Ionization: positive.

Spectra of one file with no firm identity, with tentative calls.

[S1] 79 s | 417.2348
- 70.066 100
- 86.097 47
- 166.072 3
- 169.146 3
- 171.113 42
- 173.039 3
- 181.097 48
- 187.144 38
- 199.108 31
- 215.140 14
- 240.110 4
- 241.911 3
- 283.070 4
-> Ion formula probably C18H33N4O7+.
Ranked candidates for C18H32N4O7 [M+H]+: CCC(C)C(NC(=O)C(NC(=O)C1CCCN1)C(C)O)C(=O)NC(CO)C(=O)O (in silico): 0.08 | CC(C)CC(NC(=O)C(NC(=O)C1CCCN1)C(C)O)C(=O)NC(CO)C(=O)O (in silico): 0.03 | not listed: 0.89

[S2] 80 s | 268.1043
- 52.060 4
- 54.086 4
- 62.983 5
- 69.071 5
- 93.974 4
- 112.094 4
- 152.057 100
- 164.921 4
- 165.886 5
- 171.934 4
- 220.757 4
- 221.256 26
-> Ion formula probably C10H14N5O4+.
Ranked candidates for C10H13N5O4 [M+H]+: Nc1nc(=O)c2ncn(C3OC(CO)CC3O)c2[nH]1: 0.16 | 2'-Deoxyguanosine, N=c1nc(O)c2ncn(C3CC(O)C(CO)O3)c2[nH]1: 0.06 | 8-Oxo-2-deoxyadenosine, Nc1ncnc2c1[nH]c(=O)n2C1CC(O)C(CO)O1: 0.06 | not listed: 0.72

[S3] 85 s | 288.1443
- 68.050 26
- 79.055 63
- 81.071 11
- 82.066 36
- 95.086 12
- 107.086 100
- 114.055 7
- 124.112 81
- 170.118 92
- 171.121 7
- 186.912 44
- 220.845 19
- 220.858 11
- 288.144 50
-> Likely formula C13H21NO6 ([M+H]+, ion C13H22NO6+). Class: Carboxylic acids and derivatives.

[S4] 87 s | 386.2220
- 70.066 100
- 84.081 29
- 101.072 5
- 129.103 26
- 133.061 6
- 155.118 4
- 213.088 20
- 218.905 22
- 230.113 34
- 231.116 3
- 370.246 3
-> By mass alone: 129.103 C6H13N2O+, 84.081 C5H10N+, 70.066 C4H8N+. Often a marker: 84.081 (lysine or pipecolate immonium), 70.066 (proline immonium); isomers are possible. Candidate ion formulas, none certain: C17H32N5O3S+ 0.26. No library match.

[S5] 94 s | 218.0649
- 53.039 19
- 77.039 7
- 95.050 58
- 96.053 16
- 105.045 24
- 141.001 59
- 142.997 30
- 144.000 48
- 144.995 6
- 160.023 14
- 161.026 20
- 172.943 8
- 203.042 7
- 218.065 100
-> Likely formula C7H9N5O2 ([M+Na]+, ion C7H9N5NaO2+). This ion alone may not settle the call.

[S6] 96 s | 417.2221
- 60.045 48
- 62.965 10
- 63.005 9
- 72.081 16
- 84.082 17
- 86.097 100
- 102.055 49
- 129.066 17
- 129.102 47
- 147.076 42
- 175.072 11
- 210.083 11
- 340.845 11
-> By mass alone: 147.076 C5H11N2O3+, 129.102 C6H13N2O+, 102.055 C4H8NO2+, 86.097 C5H12N+, 60.045 C2H6NO+. Often a marker: 86.097 (leucine or isoleucine immonium); isomers are possible. Candidate ion formulas, none certain: C19H33N2O8+ 0.13. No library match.

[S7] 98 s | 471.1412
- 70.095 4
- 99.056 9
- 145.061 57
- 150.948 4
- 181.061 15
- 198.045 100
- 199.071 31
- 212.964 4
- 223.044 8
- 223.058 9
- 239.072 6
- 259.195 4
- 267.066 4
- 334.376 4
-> By mass alone: 145.061 C5H9N2O3+, 99.056 C4H7N2O+. No formula scored well. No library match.

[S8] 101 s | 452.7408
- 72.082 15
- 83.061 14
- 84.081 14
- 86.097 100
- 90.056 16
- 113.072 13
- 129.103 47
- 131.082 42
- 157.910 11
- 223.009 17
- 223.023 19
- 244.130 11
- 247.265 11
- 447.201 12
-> By mass alone: 131.082 C5H11N2O2+, 129.103 C6H13N2O+, 90.056 C3H8NO2+, 86.097 C5H12N+, 72.082 C4H10N+. Often a marker: 86.097 (leucine or isoleucine immonium); isomers are possible. No formula scored well. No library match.

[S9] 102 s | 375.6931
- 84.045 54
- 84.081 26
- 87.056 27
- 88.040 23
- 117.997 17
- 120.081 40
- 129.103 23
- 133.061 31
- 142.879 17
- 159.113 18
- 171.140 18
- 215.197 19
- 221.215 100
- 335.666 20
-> By mass alone: 129.103 C6H13N2O+, 120.081 C8H10N+, 87.056 C3H7N2O+, 84.081 C5H10N+, 84.045 C4H6NO+. Often a marker: 120.081 (phenylalanine immonium), 84.081 (lysine or pipecolate immonium), 84.045 (glutamate or glutamine fragment); isomers are possible. No formula scored well. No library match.

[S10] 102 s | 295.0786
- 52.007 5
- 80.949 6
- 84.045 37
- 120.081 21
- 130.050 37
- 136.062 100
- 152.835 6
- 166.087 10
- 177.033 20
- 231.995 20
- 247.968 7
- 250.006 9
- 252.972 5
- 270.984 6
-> By mass alone: 136.062 C5H6N5+, 130.050 C5H8NO3+, 120.081 C8H10N+, 84.045 C4H6NO+. Often a marker: 136.062 (protonated adenine), 120.081 (phenylalanine immonium), 84.045 (glutamate or glutamine fragment); isomers are possible. Candidate ion formulas, none certain: C10H11N6O5+ 0.27. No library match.

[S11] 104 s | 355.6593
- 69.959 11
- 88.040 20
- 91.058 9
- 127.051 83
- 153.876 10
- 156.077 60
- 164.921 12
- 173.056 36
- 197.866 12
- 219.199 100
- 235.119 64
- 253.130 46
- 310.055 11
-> By mass alone: 127.051 C5H7N2O2+, 88.040 C3H6NO2+. No formula scored well. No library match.

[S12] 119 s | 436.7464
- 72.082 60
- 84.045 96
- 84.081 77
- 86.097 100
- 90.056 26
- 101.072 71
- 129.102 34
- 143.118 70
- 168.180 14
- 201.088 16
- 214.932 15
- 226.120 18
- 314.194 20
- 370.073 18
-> By mass alone: 143.118 C7H15N2O+, 101.072 C4H9N2O+, 86.097 C5H12N+, 84.081 C5H10N+, 84.045 C4H6NO+. Often a marker: 86.097 (leucine or isoleucine immonium), 84.081 (lysine or pipecolate immonium), 84.045 (glutamate or glutamine fragment); isomers are possible. No formula scored well. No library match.

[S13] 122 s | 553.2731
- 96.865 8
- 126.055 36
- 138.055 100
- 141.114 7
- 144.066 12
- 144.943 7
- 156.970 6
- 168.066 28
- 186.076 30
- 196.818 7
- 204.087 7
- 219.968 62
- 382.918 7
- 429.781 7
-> By mass alone: 168.066 C8H10NO3+, 144.066 C6H10NO3+, 138.055 C7H8NO2+, 126.055 C6H8NO2+. No formula scored well. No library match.

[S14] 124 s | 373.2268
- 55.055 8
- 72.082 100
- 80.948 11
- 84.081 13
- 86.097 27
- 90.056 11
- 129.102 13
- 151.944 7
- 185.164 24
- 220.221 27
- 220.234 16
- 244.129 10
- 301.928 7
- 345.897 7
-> By mass alone: 129.102 C6H13N2O+, 90.056 C3H8NO2+, 86.097 C5H12N+, 84.081 C5H10N+, 72.082 C4H10N+. Often a marker: 86.097 (leucine or isoleucine immonium); isomers are possible. Candidate ion formulas, none certain: C17H33N4O3S+ 0.26; C25H29N2O+ 0.15. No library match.

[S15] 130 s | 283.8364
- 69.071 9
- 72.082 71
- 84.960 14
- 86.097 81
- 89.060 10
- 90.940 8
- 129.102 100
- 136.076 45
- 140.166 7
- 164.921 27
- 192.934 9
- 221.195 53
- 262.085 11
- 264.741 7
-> By mass alone: 72.082 C4H10N+. No formula scored well. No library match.

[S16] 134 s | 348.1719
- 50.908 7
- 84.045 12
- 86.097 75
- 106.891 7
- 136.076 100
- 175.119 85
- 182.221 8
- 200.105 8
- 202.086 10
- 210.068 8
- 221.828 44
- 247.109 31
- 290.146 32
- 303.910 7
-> By mass alone: 136.076 C8H10NO+, 86.097 C5H12N+, 84.045 C4H6NO+. Often a marker: 136.076 (tyrosine immonium), 86.097 (leucine or isoleucine immonium); isomers are possible. No formula scored well. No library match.

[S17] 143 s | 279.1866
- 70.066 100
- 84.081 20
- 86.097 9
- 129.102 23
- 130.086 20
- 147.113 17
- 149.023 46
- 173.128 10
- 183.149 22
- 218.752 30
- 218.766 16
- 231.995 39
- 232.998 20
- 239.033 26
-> By mass alone: 147.113 C6H15N2O2+, 130.086 C6H12NO2+, 129.102 C6H13N2O+, 84.081 C5H10N+, 70.066 C4H8N+. Often a marker: 84.081 (lysine or pipecolate immonium), 70.066 (proline immonium); isomers are possible. No formula scored well. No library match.

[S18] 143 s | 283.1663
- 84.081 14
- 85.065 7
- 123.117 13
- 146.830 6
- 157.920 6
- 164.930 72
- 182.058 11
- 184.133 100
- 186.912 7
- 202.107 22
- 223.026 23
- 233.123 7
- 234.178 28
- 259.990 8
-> By mass alone: 123.117 C9H15+, 85.065 C5H9O+, 84.081 C5H10N+. No formula scored well. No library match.

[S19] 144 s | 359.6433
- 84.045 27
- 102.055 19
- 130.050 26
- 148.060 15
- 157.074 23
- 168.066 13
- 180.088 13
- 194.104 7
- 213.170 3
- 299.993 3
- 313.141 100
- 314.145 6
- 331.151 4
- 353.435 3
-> By mass alone: 130.050 C5H8NO3+, 102.055 C4H8NO2+, 84.045 C4H6NO+. Often a marker: 84.045 (glutamate or glutamine fragment); isomers are possible. No formula scored well. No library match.

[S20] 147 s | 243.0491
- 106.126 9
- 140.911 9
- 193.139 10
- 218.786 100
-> Reads as inorganic or metal-containing ion.

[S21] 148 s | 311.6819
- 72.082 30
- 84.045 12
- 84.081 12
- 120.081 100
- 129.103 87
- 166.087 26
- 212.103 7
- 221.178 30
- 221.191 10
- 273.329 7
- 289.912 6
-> By mass alone: 84.081 C5H10N+, 84.045 C4H6NO+, 72.082 C4H10N+. No formula scored well. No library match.

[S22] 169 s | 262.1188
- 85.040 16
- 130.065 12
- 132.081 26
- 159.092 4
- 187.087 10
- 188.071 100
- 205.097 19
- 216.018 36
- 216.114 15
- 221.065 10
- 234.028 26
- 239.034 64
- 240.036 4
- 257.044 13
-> Losses from the precursor: CH2O2 to 216.114. [M+H]+ of C13H15N3O3; a weak lead is Glycyl-tryptophan, NCC(=O)NC(Cc1c[nH]c2ccccc12)C(=O)O or something close to it. Class: Carboxylic acids and derivatives.
Ranked candidates for C13H15N3O3 [M+H]+: Glycyl-tryptophan, NCC(=O)NC(Cc1c[nH]c2ccccc12)C(=O)O: 0.67 | not listed: 0.33

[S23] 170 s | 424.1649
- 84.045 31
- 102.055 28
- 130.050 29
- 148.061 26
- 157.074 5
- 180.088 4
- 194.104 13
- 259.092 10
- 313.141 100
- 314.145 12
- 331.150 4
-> By mass alone: 130.050 C5H8NO3+, 102.055 C4H8NO2+, 84.045 C4H6NO+. Often a marker: 84.045 (glutamate or glutamine fragment); isomers are possible. No formula scored well. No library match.

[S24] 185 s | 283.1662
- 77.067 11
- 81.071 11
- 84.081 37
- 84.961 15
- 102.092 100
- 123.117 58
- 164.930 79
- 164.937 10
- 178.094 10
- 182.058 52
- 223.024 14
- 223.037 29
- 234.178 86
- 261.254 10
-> By mass alone: 123.117 C9H15+, 102.092 C5H12NO+, 84.081 C5H10N+, 81.071 C6H9+. Often a marker: 84.081 (lysine or pipecolate immonium); isomers are possible. No formula scored well. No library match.

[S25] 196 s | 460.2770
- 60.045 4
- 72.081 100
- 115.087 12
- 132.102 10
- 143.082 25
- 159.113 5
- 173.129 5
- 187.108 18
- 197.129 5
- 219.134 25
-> By mass alone: 143.082 C6H11N2O2+, 132.102 C6H14NO2+, 115.087 C5H11N2O+, 72.081 C4H10N+. Candidate ion formulas, none certain: C20H38N5O7+ 0.22. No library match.

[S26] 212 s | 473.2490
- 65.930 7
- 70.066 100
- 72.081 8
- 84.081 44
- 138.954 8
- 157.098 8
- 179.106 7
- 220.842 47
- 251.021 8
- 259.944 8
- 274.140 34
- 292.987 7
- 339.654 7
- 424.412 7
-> By mass alone: 157.098 C7H13N2O2+, 84.081 C5H10N+, 72.081 C4H10N+, 70.066 C4H8N+. Often a marker: 84.081 (lysine or pipecolate immonium), 70.066 (proline immonium); isomers are possible. No formula scored well. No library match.

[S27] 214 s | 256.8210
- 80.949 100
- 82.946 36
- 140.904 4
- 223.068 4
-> Reads as inorganic or metal-containing ion.

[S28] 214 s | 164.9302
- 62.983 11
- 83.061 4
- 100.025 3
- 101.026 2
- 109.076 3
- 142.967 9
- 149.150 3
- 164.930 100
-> No formula scored well. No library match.

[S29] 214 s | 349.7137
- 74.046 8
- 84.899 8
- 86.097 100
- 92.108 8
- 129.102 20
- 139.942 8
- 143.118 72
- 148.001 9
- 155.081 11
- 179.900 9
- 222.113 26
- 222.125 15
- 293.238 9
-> By mass alone: 143.118 C7H15N2O+, 129.102 C6H13N2O+, 86.097 C5H12N+. Often a marker: 86.097 (leucine or isoleucine immonium); isomers are possible. No formula scored well. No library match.
